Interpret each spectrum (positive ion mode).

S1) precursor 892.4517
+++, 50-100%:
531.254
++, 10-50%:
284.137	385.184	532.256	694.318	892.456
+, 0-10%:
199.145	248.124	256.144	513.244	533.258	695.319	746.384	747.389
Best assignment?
[M+H]+ of C44H61N9O11; probably CC(C)C(N)C(=O)NC(C(=O)NC(Cc1ccc(O)cc1)C(=O)N1CCCC1C(=O)NC(Cc1c[nH]c2ccccc12)C(=O)NC(C(=O)NC(CCC(N)=O)C(=O)O)C(C)O)C(C)C or a near isomer. Likely class: Polypeptides. Confidence 0.77. It comes off at 229 s.
Candidates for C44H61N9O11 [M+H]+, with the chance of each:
  0.77 CC(C)C(N)C(=O)NC(C(=O)NC(Cc1ccc(O)cc1)C(=O)N1CCCC1C(=O)NC(Cc1c[nH]c2ccccc12)C(=O)NC(C(=O)NC(CCC(N)=O)C(=O)O)C(C)O)C(C)C
  0.23 something else
Assigned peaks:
  892.456 = precursor
  256.144 = C15H18N3O+

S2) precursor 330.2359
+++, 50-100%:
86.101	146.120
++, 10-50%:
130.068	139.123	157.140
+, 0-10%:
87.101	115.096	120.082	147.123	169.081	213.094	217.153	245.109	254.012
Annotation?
Tentative composition C16H32N3O4+. This scan alone may not settle the call. Some main peaks are unassigned, so the spectrum may be mixed. It comes off at 232 s.

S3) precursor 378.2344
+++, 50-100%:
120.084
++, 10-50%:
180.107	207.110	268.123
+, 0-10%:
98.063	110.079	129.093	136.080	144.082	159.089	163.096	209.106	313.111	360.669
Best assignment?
Tentative composition C20H32N3O4+. This scan alone may not settle the call. Some main peaks are unassigned, so the spectrum may be mixed. It comes off at 233 s.

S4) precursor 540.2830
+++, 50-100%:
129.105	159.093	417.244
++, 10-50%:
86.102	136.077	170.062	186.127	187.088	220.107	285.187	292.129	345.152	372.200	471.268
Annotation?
Low-mass fragments fit 136.077 C8H10NO+. Possible markers: 136.077 (tyrosine immonium). It comes off at 234 s.

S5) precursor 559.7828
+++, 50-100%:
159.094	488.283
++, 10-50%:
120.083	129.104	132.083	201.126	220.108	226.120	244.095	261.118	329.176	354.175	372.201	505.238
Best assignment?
Unassigned. It comes off at 237 s.

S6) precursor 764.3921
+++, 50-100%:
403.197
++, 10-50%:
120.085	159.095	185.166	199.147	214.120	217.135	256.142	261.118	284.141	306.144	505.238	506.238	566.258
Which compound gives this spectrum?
Tentative composition C39H54N7O9+. Confidence 0.59. It comes off at 237 s.
Candidates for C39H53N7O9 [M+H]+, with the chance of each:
  0.40 CC(C)C(N)C(=O)NC(C(=O)NC(Cc1ccc(O)cc1)C(=O)N1CCCC1C(=O)NC(Cc1c[nH]c2ccccc12)C(=O)NC(C(=O)O)C(C)O)C(C)C
  0.60 something else
Assigned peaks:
  505.238 = C23H33N6O7+
  256.142 = C10H18N5O3+
  217.135 = C13H17N2O+
  199.147 = C15H19+
  185.166 = C10H21N2O+

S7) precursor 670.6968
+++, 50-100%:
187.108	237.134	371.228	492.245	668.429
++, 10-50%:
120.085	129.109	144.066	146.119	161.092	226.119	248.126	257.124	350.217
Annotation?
Low-mass fragments fit 146.119 C7H16NO2+, 144.066 C6H10NO3+. It comes off at 243 s.

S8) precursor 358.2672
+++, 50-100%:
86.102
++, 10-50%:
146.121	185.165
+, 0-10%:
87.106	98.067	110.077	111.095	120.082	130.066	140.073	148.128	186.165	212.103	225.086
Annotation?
Tentative composition C18H36N3O4+. This scan alone may not settle the call. Some main peaks are unassigned, so the spectrum may be mixed. It comes off at 244 s.

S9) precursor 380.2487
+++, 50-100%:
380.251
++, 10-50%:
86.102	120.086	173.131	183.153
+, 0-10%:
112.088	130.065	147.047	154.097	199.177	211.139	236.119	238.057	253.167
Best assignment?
Tentative composition C18H35N3NaO4+. Another ion of the same compound would help confirm this. It comes off at 244 s.

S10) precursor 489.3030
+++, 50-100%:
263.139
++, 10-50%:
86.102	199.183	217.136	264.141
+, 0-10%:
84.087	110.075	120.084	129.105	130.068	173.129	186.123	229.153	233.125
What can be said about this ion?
Ion C26H41N4O5+, likely [M+H]+ of C26H40N4O5; structure open. This scan alone may not settle the call. Confidence 0.75. It comes off at 249 s.
Assigned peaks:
  263.139 = C14H19N2O3+
  233.125 = C8H17N4O4+
  186.123 = C8H16N3O2+
  173.129 = C8H17N2O2+

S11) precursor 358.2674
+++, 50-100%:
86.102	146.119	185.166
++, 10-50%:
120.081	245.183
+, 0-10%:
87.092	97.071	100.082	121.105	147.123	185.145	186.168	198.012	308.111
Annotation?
Tentative composition C18H36N3O4+. This scan alone may not settle the call. Some main peaks are unassigned, so the spectrum may be mixed. It comes off at 250 s.

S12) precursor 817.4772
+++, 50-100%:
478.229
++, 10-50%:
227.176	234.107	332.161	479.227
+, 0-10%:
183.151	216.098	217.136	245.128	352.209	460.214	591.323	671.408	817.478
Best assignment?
Tentative composition C40H65N8O10+. This scan alone may not settle the call. Confidence 0.72. It comes off at 252 s.
Assigned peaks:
  817.478 = precursor
  460.214 = C17H30N7O8+
  227.176 = C12H23N2O2+

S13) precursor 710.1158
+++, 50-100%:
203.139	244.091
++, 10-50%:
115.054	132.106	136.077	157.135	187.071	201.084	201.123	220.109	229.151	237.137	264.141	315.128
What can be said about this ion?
Low-mass fragments fit 157.135 C8H17N2O+, 136.077 C8H10NO+, 115.054 C9H7+. Possible markers: 136.077 (tyrosine immonium). It comes off at 252 s.

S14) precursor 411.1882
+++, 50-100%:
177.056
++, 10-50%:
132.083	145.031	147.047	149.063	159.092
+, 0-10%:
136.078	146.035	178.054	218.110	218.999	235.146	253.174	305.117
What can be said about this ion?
Ion C23H27N2O5+, likely [M+H]+ of C23H26N2O5; structure open. Some main peaks are unassigned, so the spectrum may be mixed. It comes off at 253 s.

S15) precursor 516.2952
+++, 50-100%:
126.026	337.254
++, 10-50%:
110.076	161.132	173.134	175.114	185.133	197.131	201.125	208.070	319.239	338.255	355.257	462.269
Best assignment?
Ion formula C26H46NO7S+; adduct and structure open. It comes off at 256 s.

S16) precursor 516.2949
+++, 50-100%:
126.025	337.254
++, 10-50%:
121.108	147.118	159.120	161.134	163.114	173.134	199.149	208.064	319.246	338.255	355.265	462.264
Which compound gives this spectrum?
Ion formula C26H46NO7S+; adduct and structure open. Likely class: Steroids and steroid derivatives. Confidence 0.98. It comes off at 259 s.
Assigned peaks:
  337.254 = C24H33O+
  208.064 = C7H14NO4S+
  199.149 = C15H19+
  173.134 = C13H17+
  163.114 = C8H19OS+
  161.134 = C12H17+
  159.120 = C9H19S+
  147.118 = C11H15+

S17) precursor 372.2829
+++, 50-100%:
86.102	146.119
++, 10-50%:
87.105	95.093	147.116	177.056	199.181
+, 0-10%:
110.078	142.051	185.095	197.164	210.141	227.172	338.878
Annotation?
Ion formula C19H38N3O4+; adduct and structure open. This scan alone may not settle the call. Some main peaks are unassigned, so the spectrum may be mixed. It comes off at 261 s.

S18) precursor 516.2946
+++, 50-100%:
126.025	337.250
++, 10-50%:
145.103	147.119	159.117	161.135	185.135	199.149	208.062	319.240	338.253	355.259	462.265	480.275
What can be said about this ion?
Ion formula C26H46NO7S+; adduct and structure open. It comes off at 262 s.

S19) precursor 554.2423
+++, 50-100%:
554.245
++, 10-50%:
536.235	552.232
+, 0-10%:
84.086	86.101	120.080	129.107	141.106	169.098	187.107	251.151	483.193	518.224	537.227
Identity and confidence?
Losses from the precursor: H2O to 536.235, 2 H2O to 518.224. It comes off at 263 s.

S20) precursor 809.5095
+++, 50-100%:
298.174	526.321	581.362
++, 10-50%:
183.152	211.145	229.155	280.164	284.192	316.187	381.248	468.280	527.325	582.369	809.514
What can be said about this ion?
Tentative composition C39H69N8O10+. Confidence 0.58. It comes off at 268 s.
Assigned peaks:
  809.514 = precursor
  581.362 = C23H49N8O9+
  284.192 = C9H26N5O5+
  229.155 = C11H21N2O3+
  211.145 = C11H19N2O2+

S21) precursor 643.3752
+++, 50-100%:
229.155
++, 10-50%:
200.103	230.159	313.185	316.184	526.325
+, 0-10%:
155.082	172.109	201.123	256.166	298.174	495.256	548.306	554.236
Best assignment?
Tentative composition C33H51N6O7+. The call may need more than this one scan. Confidence 0.69. It comes off at 274 s.
Assigned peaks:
  548.306 = C27H42N5O7+ (loss of C6H9N)
  495.256 = C22H35N6O7+
  256.166 = C12H22N3O3+
  229.155 = C11H21N2O3+
  201.123 = C9H17N2O3+
  200.103 = C8H14N3O3+
  172.109 = C7H14N3O2+
  155.082 = C7H11N2O2+

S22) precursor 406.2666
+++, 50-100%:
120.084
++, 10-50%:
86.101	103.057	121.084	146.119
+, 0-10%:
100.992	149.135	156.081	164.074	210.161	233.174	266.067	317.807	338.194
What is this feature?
Ion C22H36N3O4+, likely [M+H]+ of C22H35N3O4; structure open. Some main peaks are unassigned, so the spectrum may be mixed. It comes off at 276 s.

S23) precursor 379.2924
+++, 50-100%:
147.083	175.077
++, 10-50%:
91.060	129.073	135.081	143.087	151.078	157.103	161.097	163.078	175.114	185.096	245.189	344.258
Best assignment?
Losses from the precursor: H2O + NH3 to 344.258. It comes off at 306 s.

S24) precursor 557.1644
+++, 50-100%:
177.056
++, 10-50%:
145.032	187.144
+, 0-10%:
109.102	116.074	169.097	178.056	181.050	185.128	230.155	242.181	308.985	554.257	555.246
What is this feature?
Tentative composition C28H29O12+. This scan alone may not settle the call. Some main peaks are unassigned, so the spectrum may be mixed. It comes off at 320 s.

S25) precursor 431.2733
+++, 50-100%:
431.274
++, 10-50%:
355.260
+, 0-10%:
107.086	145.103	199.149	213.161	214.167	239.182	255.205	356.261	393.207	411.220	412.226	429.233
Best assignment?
cholic acid, CC(CCC(=O)O)C1CCC2C3C(O)CC4CC(O)CCC4(C)C3CC(O)C12C or a close isomer (C24H40O5, [M+Na]+). It comes off at 324 s.

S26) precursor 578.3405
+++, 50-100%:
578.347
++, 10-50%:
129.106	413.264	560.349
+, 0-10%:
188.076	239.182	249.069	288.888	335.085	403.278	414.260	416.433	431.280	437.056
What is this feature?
Ion formula C33H49NNaO6+; adduct and structure open. This scan alone may not settle the call. It comes off at 345 s.

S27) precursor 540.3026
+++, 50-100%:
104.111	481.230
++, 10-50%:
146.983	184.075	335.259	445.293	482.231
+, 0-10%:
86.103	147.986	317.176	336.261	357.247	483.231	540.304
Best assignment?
Probably LPC 18:3, C26H48NO7P, as [M+Na]+. Confidence 0.86. It comes off at 365 s.
Assigned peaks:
  540.304 = precursor
  481.230 = C23H39NaO7P+ (loss of C3H9N)
  184.075 = C12H10NO+

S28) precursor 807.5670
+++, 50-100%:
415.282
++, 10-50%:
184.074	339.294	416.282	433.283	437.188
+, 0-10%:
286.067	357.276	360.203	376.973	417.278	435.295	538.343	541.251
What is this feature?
Tentative composition C48H80NaO8+. Confidence 0.88. It comes off at 373 s.
Assigned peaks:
  435.295 = C22H43O8+
  433.283 = C22H41O8+
  357.276 = C22H38NaO2+
  184.074 = C9H12O4+•

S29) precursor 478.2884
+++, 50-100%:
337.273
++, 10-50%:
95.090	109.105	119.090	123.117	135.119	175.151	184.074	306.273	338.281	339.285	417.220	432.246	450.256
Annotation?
Ion formula C23H45NO7P+; adduct and structure open. It comes off at 376 s.

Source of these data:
Organism or sample type: Mus musculus
Acquired on: maXis 4G
This injection: material: stomach; treatment: PLT bile acid gavage; extract: methanol-water (7:3)
Dataset: Bile acids gavage experiment
